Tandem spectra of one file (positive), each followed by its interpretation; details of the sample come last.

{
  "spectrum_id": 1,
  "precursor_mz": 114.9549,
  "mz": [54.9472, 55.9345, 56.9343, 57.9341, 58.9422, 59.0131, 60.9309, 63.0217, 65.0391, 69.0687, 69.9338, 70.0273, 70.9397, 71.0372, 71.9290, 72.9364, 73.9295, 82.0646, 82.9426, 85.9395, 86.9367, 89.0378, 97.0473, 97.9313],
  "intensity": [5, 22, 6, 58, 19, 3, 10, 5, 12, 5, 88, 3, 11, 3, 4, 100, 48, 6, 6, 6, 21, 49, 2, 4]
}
Reads as inorganic or metal-containing ion. Confidence 0.80.

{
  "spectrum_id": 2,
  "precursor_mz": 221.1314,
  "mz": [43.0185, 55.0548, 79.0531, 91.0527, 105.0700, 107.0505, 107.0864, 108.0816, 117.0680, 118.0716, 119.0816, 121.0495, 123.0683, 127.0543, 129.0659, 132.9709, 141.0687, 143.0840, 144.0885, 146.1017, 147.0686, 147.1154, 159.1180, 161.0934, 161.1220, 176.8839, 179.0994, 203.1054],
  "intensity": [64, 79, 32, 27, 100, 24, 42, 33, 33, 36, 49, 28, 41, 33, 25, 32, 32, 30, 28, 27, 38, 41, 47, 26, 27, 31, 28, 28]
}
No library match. No formula scored well. Losses from the precursor: C6H6 to 143.0840. By mass alone: 127.0543 C10H7+, 107.0864 C8H11+, 105.0700 C8H9+, 55.0548 C4H7+, 43.0185 C2H3O+.

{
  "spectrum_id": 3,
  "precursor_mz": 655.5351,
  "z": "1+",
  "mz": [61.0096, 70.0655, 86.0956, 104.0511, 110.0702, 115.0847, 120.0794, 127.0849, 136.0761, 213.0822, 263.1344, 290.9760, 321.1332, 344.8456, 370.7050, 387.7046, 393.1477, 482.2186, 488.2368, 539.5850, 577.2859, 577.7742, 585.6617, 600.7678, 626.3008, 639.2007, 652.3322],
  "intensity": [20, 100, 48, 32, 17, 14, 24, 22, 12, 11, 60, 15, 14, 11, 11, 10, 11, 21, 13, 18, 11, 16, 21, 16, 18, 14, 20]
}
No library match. No formula scored well. By mass alone: 136.0761 C8H10NO+, 86.0956 C5H12N+, 70.0655 C4H8N+. Often a marker: 86.0956 (leucine or isoleucine immonium), 70.0655 (proline immonium); isomers are possible.

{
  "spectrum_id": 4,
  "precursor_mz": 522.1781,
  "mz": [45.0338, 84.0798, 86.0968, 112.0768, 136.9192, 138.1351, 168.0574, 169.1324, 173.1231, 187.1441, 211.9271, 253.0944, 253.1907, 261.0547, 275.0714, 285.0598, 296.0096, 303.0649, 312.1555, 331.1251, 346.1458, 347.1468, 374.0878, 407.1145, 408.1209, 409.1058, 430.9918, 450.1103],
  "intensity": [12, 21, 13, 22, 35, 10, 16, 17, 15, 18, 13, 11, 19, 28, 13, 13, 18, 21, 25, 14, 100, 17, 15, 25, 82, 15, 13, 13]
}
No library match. No formula scored well. Losses from the precursor: C6H8O6 to 346.1458. By mass alone: 86.0968 C5H12N+, 84.0798 C5H10N+, 45.0338 C2H5O+. Often a marker: 84.0798 (lysine or pipecolate immonium); isomers are possible.

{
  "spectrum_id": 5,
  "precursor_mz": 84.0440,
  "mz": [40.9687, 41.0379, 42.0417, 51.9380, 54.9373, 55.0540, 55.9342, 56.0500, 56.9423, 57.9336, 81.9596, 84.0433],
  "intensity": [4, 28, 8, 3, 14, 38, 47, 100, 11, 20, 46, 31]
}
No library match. No formula scored well. Losses from the precursor: CO to 56.0500, HNCO to 41.0379. By mass alone: 56.0500 C3H6N+, 41.0379 C3H5+.

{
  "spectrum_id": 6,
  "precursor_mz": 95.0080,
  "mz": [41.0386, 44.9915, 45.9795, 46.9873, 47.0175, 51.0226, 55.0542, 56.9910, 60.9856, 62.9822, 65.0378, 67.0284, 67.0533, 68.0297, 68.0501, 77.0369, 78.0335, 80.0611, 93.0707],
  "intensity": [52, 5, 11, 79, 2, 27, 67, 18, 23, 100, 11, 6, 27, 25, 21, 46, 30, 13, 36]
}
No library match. No formula scored well. Losses from the precursor: CH4O to 62.9822.

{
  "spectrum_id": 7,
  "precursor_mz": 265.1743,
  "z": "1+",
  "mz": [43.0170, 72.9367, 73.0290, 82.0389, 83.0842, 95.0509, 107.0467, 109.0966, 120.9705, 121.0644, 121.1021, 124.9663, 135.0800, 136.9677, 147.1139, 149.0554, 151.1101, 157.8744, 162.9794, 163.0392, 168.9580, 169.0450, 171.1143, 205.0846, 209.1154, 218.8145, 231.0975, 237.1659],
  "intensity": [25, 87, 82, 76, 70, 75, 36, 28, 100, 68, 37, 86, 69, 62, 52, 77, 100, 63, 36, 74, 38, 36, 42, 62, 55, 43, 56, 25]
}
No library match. No formula scored well. By mass alone: 121.1021 C9H13+, 82.0389 C3H4N3+, 43.0170 C2H3O+.

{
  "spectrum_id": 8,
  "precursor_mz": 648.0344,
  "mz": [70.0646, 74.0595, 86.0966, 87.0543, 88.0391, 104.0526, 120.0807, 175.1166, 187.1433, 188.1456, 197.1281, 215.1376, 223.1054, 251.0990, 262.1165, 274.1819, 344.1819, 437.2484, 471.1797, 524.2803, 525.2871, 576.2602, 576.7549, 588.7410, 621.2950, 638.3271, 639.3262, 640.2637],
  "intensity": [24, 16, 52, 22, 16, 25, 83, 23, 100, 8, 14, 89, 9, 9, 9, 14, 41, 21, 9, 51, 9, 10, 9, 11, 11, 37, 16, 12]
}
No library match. No formula scored well. By mass alone: 120.0807 C8H10N+, 88.0391 C3H6NO2+, 87.0543 C3H7N2O+, 86.0966 C5H12N+, 74.0595 C3H8NO+, 70.0646 C4H8N+. Often a marker: 120.0807 (phenylalanine immonium), 86.0966 (leucine or isoleucine immonium), 70.0646 (proline immonium); isomers are possible.

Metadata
Sample origin: Homo sapiens
Mass spectrometer: 6545 Q-TOF LC/MS
Title: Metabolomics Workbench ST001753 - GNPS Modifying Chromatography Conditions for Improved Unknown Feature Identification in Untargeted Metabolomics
